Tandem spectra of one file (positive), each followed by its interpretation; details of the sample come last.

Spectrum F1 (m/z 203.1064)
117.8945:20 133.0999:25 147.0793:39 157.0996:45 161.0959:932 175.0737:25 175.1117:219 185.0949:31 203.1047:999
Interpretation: Precursor loses CO to 175.1117, C2H2O to 161.0959. Candidate ion formulas, none certain: C13H15O2+ (43% of fragment height). If C13H15O2+: fragment formulas: 175.1117 C12H15O+, 161.0959 C11H13O+, 147.0793 C10H11O+. It comes off at 0.2 min.

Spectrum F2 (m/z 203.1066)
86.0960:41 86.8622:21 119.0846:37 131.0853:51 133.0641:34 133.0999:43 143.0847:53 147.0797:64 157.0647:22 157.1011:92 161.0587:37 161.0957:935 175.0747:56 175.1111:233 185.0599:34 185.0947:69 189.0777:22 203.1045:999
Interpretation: Precursor loses CO to 175.1111, C2H2O to 161.0957. Candidate ion formulas, none certain: C13H15O2+ (58% of fragment height). If C13H15O2+: assigned ions: 185.0947 C13H13O+, 175.1111 C12H15O+, 175.0747 C11H11O2+, 161.0957 C11H13O+, 157.1011 C12H13+, 147.0797 C10H11O+, 143.0847 C11H11+, 131.0853 C10H11+. It comes off at 1.0 min.

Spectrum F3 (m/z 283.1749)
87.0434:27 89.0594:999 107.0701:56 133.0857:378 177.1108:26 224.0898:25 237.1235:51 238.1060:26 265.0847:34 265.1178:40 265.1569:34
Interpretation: Likely Hexaethylene glycol, OCCOCCOCCOCCOCCOCCO or a close isomer (C12H26O7, [M+H]+). It comes off at 2.0 min.
Possible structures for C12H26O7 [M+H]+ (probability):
Hexaethylene glycol, OCCOCCOCCOCCOCCOCCO (0.41)
none of these (0.59)
Peak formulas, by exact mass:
89.0594: C4H9O2+
107.0701: C4H11O3+
133.0857: C6H13O3+

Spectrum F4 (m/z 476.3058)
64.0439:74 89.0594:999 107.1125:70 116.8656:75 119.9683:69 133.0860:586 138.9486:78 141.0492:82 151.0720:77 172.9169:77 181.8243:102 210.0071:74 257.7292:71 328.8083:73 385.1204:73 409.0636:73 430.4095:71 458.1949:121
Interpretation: [M+NH4]+ of C20H42O11, probably decaethylene glycol, OCCOCCOCCOCCOCCOCCOCCOCCOCCOCCO. Class: Organooxygen compounds. It comes off at 4.7 min.
Possible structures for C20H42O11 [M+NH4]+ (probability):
decaethylene glycol, OCCOCCOCCOCCOCCOCCOCCOCCOCCOCCO (0.77)
none of these (0.23)
Peak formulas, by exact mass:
89.0594: C4H9O2+ from *CCOCCO
133.0860: C6H13O3+ from *CCOCCOCCO

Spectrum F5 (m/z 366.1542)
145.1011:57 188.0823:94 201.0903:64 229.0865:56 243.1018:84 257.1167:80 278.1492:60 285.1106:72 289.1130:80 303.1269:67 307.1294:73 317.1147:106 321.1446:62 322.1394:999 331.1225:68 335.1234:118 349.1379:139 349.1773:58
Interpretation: Ion C18H24NO7+, likely [M+NH4]+ of C18H20O7; structure open. It comes off at 6.0 min.

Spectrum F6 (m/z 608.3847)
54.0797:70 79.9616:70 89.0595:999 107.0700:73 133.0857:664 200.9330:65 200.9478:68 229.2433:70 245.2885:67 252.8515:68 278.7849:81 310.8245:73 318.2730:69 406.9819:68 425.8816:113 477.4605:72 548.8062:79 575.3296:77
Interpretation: [M+NH4]+ of C26H54O14, probably HO-PEG13-OH, OCCOCCOCCOCCOCCOCCOCCOCCOCCOCCOCCOCCOCCO. It comes off at 7.1 min.
Possible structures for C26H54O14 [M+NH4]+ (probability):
HO-PEG13-OH, OCCOCCOCCOCCOCCOCCOCCOCCOCCOCCOCCOCCOCCO (0.83)
none of these (0.17)
Peak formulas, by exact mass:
89.0595: C4H9O2+ from *CCOCCO
107.0700: C4H11O3+ from *OCCOCCO
133.0857: C6H13O3+ from *CCOCCOCCO

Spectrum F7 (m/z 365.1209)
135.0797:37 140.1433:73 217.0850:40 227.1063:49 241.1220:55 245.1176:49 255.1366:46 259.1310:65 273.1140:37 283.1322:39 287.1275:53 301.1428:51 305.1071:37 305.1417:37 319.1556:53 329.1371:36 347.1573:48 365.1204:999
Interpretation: Ion C16H22NaO8+, likely [M+Na]+ of C16H22O8; structure open. Another ion of the same compound would help confirm this. It comes off at 7.9 min.
Peak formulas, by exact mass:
135.0797: C9H11O+
217.0850: C13H13O3+
227.1063: C15H15O2+
245.1176: C15H17O3+
365.1204: C16H22NaO8+ precursor

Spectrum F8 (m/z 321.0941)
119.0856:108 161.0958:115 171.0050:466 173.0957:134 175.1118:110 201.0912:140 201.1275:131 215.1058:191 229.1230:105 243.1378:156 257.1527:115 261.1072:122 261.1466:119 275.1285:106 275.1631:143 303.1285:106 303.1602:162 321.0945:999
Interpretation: Small ions: 119.0856 C9H11+. It comes off at 9.7 min.

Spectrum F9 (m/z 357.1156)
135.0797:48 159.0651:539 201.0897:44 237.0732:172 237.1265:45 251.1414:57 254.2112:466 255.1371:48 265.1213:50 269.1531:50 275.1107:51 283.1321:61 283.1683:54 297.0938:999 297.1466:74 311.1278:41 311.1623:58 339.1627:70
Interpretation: Ion C14H22NaO9+, likely [M+Na]+ of C14H22O9; structure open. Another ion of the same compound would help confirm this. It comes off at 9.9 min.
Peak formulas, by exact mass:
135.0797: C9H11O+
159.0651: C7H11O4+
201.0897: C13H13O2+
237.0732: C10H14NaO5+
297.0938: C12H18NaO7+

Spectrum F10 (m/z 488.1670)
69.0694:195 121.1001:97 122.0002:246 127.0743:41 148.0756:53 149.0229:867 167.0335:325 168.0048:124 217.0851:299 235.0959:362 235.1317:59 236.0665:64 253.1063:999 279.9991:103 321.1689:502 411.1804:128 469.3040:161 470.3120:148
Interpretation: Candidate ion formulas, none certain: C26H27NNaO7+ (75% of fragment height). Top candidate: [M+Na]+ of C26H27NO7. If C26H27NNaO7+: peaks explained: 411.1804 C24H27O6+, 253.1063 C13H17O5+, 235.1317 C14H19O3+, 235.0959 C13H15O4+, 217.0851 C13H13O3+, 167.0335 C8H7O4+, 149.0229 C8H5O3+, 148.0756 C9H10NO+, 127.0743 C7H11O2+, 121.1001 C9H13+, 69.0694 C5H9+. It comes off at 10.3 min.

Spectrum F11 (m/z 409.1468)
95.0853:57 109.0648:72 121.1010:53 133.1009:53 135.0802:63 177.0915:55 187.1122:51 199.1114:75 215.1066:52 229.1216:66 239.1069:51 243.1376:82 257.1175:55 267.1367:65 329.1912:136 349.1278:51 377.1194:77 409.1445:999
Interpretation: Best ion formula, uncertain: C18H26NaO9+. Another ion of the same compound would help confirm this. It comes off at 10.4 min.
Peak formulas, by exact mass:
95.0853: C7H11+
109.0648: C7H9O+
121.1010: C9H13+
133.1009: C10H13+
135.0802: C9H11O+
177.0915: C11H13O2+
187.1122: C13H15O+
199.1114: C14H15O+
215.1066: C14H15O2+
229.1216: C15H17O2+
239.1069: C16H15O2+
243.1376: C16H19O2+
257.1175: C16H17O3+
349.1278: C18H21O7+
377.1194: C17H22NaO8+
409.1445: C18H26NaO9+ precursor

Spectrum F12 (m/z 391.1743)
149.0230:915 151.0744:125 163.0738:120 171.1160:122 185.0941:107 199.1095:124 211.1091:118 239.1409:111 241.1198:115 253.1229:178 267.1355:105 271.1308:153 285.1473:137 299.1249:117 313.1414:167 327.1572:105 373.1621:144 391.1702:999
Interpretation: Precursor loses CH2O2 + H2O to 327.1572. Small ions: 171.1160 C13H15+. It comes off at 11.0 min.

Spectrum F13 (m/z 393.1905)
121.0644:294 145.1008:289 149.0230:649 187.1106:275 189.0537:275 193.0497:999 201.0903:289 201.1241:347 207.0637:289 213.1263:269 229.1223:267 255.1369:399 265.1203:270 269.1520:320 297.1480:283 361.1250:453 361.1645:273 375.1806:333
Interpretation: Ion C21H29O7+, likely [M+H]+ of C21H28O7; structure open. It comes off at 11.2 min.
Peak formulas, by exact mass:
121.0644: C8H9O+
145.1008: C11H13+
149.0230: C8H5O3+
187.1106: C13H15O+
189.0537: C11H9O3+
193.0497: C10H9O4+
201.0903: C13H13O2+
213.1263: C15H17O+
229.1223: C15H17O2+
255.1369: C17H19O2+
297.1480: C19H21O3+
361.1645: C20H25O6+

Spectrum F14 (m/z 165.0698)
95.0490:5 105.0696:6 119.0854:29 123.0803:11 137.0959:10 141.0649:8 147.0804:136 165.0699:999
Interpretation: Not annotated. It comes off at 11.9 min.

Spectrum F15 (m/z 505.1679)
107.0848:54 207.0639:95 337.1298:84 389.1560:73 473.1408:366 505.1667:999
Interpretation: Ion C23H30NaO11+, likely [M+Na]+ of C23H30O11; structure open. A better scan would help confirm this. It comes off at 15.7 min.
Peak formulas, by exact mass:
107.0848: C8H11+
207.0639: C11H11O4+
389.1560: C19H26NaO7+
473.1408: C22H26NaO10+
505.1667: C23H30NaO11+ precursor

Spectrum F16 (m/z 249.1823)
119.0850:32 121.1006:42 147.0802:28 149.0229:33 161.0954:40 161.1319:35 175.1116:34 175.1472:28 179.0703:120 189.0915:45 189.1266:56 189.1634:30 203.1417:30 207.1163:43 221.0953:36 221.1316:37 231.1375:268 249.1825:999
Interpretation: The ion is C14H26NaO2+. Another ion of the same compound would help confirm this. It comes off at 16.2 min.

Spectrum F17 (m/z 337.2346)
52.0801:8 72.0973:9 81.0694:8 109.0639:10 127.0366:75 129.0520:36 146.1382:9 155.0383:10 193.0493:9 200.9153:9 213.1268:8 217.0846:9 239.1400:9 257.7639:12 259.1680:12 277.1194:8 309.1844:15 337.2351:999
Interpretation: Best ion formula, uncertain: C18H34NaO4+. It comes off at 16.3 min.
Possible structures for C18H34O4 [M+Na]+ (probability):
Dibutyl sebacate, CCCCOC(=O)CCCCCCCCC(=O)OCCCC (0.13)
none of these (0.87)
Peak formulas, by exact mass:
81.0694: C6H9+
109.0639: C7H9O+
127.0366: C4H8NaO3+
129.0520: C4H10NaO3+
337.2351: C18H34NaO4+ precursor

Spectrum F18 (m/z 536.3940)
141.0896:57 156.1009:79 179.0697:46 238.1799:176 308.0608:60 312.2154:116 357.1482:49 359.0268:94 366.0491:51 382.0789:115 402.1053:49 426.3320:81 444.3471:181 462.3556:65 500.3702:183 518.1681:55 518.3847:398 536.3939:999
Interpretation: Best ion formula, uncertain: C31H54NO6+. It comes off at 16.4 min.

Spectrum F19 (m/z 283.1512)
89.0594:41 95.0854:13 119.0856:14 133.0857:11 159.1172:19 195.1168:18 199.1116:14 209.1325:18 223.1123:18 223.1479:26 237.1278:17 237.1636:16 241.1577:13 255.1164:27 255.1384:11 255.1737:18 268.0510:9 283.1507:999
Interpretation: Small ions: 133.0857 C6H13O3+, 119.0856 C9H11+, 95.0854 C7H11+, 89.0594 C4H9O2+. Commonly read as 133.0857 (polyethylene glycol unit), 89.0594 (polyethylene glycol unit), though other structures fit. It comes off at 17.0 min.

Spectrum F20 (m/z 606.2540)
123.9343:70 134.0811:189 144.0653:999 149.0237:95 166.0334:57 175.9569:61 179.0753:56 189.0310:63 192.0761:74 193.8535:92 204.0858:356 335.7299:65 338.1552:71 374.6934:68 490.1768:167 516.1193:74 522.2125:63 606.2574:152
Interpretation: Best ion formula, uncertain: C30H40NO12+. Another ion of the same compound would help confirm this. It comes off at 17.2 min.
Peak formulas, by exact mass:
149.0237: C8H5O3+
166.0334: C4H8NO6+
204.0858: C8H14NO5+
522.2125: C29H32NO8+
606.2574: C30H40NO12+ precursor

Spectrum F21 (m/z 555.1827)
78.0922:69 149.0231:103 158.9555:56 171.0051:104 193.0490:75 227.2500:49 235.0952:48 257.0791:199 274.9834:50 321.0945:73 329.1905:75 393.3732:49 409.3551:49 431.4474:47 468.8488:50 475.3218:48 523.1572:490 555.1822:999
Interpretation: Ion C27H32NaO11+, likely [M+Na]+ of C27H32O11; structure open. It comes off at 17.4 min.
Peak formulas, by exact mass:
149.0231: C8H5O3+
193.0490: C10H9O4+
235.0952: C13H15O4+
321.0945: C14H18NaO7+
523.1572: C26H28NaO10+
555.1822: C27H32NaO11+ precursor

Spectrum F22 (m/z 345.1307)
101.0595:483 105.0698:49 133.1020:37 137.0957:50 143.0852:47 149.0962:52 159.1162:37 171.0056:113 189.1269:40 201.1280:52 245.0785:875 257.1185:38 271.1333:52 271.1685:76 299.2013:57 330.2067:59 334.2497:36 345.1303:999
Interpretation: Ion C17H22NaO6+, likely [M+Na]+ of C17H22O6; structure open. Class: Benzene and substituted derivatives. A better scan would help confirm this. It comes off at 17.5 min.
Peak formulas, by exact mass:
101.0595: C5H9O2+
105.0698: C8H9+
137.0957: C9H13O+
143.0852: C11H11+
149.0962: C10H13O+
159.1162: C12H15+
189.1269: C13H17O+
245.0785: C12H14NaO4+
271.1333: C17H19O3+
345.1303: C17H22NaO6+ precursor

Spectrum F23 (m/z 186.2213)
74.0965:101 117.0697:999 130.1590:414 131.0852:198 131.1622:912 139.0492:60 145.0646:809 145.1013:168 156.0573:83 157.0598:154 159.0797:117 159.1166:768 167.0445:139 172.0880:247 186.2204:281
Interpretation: Best ion formula, uncertain: C12H28N+. Some main peaks are unassigned, so the spectrum may be mixed. It comes off at 18.0 min.

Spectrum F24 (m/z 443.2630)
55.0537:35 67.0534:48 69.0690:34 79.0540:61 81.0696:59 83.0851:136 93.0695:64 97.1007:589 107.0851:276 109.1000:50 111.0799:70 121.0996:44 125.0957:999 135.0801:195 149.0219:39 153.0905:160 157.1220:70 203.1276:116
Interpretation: Ion C23H39O8+, likely [M+H]+ of C23H38O8; structure open. It comes off at 18.1 min.
Peak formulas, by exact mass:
67.0534: C5H7+
79.0540: C6H7+
81.0696: C6H9+
83.0851: C6H11+
93.0695: C7H9+
97.1007: C7H13+
107.0851: C8H11+
109.1000: C8H13+
111.0799: C7H11O+
125.0957: C8H13O+
135.0801: C9H11O+
153.0905: C9H13O2+
157.1220: C9H17O2+
203.1276: C10H19O4+

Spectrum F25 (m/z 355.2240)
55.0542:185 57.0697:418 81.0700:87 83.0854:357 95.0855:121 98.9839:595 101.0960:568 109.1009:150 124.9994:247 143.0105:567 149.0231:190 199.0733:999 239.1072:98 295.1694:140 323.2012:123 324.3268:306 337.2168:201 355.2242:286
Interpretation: Ion C16H36O6P+, likely [M+H]+ of C16H35O6P; structure open. Class: Organic phosphoric acids and derivatives. A better scan would help confirm this. It comes off at 18.7 min.
Possible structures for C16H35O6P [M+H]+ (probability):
CCCCOCCOP(=O)(OCCCC)OCCOCCCC (in silico) (0.15)
none of these (0.85)
Peak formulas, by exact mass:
55.0542: C4H7+
57.0697: C4H9+
81.0700: C6H9+
83.0854: C6H11+
95.0855: C7H11+
98.9839: H4O4P+
101.0960: C6H13O+
109.1009: C8H13+
124.9994: C2H6O4P+
143.0105: C2H8O5P+
199.0733: C6H16O5P+
355.2242: C16H36O6P+ precursor

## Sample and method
Source given for the study: environmental samples
Acquired on: Q Exactive
Preparation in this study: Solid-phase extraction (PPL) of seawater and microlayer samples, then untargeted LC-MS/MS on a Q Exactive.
Sample: material: dissolved organic matter; setting: seaspray mesocosm; extract: solid-phase extraction (PPL)
Study: Environmental MEtabolomics from SEASCAPE Ocean Seaspray Mesocosm Experiment 2019
